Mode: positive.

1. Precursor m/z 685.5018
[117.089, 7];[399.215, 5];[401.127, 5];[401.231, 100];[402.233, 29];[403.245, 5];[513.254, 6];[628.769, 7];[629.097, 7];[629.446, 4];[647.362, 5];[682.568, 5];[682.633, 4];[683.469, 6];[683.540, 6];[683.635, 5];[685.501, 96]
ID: Ion formula probably C40H70NaO7+. Confidence 0.58. Eluted at 9.6 min.

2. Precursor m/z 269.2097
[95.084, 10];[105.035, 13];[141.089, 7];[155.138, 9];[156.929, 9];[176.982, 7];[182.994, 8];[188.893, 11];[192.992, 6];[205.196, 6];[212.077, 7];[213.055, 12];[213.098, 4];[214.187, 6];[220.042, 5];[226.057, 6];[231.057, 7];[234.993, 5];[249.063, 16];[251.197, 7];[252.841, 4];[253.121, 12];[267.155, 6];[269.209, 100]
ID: Ion formula probably C16H29O3+. A better scan would help confirm this. Eluted at 5.5 min.

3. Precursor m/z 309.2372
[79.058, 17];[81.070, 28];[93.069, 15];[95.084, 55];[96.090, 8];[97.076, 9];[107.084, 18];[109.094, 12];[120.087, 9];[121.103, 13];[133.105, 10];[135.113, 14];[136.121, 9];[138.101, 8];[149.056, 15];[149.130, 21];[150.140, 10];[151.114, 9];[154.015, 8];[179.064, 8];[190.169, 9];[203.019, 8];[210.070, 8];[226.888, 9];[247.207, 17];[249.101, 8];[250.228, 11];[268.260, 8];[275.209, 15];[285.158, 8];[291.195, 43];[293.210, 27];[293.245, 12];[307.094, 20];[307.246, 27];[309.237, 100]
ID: Low-mass fragments fit 135.113 C5H15N2O2+, 97.076 C5H9N2+, 93.069 C7H9+, 81.070 C6H9+. Eluted at 5.7 min.

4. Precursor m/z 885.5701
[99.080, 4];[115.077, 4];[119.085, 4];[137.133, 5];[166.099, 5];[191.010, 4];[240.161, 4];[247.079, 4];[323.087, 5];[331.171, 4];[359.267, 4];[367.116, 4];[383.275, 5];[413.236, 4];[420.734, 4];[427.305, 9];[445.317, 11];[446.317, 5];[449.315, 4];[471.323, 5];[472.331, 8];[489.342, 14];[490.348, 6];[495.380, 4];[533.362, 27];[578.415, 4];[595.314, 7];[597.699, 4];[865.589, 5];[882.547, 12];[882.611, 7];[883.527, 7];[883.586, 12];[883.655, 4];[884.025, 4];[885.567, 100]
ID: Low-mass fragments fit 137.133 C10H17+, 119.085 C9H11+, 99.080 C6H11O+. Eluted at 7.8 min.

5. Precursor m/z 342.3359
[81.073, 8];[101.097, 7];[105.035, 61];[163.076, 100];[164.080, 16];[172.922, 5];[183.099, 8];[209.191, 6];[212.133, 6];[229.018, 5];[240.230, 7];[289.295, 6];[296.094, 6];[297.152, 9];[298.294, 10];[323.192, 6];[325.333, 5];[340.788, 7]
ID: Ion formula probably C21H44NO2+. Eluted at 8.1 min.

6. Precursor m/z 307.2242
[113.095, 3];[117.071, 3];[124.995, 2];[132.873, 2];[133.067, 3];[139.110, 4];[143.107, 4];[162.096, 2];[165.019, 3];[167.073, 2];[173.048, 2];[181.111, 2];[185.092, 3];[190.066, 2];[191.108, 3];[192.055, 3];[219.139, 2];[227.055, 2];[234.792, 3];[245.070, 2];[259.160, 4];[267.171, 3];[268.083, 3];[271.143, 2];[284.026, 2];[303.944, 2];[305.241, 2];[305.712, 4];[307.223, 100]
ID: The ion is C17H32NaO3+. Another ion of the same compound would help confirm this. Eluted at 5.1 min.

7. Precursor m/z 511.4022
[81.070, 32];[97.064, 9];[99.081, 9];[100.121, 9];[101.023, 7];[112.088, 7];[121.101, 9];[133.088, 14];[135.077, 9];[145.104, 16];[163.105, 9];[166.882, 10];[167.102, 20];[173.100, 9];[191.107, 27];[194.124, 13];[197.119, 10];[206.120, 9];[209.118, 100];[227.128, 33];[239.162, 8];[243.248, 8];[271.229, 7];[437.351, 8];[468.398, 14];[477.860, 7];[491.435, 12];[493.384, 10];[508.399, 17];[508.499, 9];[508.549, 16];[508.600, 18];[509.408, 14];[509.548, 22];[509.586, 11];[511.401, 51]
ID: Losses from the precursor: HNCO to 468.398. Low-mass fragments fit 121.101 C9H13+, 101.023 C4H5O3+, 99.081 C6H11O+, 81.070 C6H9+. Eluted at 8.5 min.

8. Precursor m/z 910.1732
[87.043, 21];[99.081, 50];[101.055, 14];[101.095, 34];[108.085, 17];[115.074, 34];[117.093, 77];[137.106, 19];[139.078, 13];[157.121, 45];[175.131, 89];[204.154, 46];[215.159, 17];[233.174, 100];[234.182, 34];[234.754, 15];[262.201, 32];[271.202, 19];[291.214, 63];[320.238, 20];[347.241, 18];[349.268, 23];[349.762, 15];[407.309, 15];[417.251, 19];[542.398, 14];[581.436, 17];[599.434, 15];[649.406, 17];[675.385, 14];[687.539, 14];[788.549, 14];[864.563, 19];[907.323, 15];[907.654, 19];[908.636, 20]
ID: Low-mass fragments fit 99.081 C6H11O+, 87.043 C4H7O2+. Eluted at 9.6 min.

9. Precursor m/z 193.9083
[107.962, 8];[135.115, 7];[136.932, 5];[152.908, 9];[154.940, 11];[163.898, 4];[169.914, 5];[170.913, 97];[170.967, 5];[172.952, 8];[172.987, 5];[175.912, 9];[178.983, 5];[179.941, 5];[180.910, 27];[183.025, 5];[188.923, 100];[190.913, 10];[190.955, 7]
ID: Reads as inorganic or metal-containing ion. Confidence 0.65. Eluted at 11.3 min.

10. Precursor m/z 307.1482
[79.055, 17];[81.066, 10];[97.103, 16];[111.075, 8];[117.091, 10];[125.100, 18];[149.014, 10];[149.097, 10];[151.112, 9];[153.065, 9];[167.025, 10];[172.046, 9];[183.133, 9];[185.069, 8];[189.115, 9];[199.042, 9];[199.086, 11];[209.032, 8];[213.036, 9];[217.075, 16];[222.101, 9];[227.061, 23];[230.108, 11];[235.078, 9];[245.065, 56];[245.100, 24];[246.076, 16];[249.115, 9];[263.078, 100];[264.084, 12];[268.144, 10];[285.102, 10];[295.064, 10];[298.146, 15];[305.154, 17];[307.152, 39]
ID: Low-mass fragments fit 151.112 C10H15O+, 79.055 C6H7+. Eluted at 5.0 min.

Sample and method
Source: Homo sapiens
MS platform: maXis
Preparation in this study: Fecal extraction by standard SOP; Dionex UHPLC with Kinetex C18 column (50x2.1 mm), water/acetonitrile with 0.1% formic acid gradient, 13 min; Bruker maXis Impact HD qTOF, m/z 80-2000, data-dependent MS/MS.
Material: feces
Data set: Danone fermentation study
Keywords: fecal, fermentation, fermented foods
Accession: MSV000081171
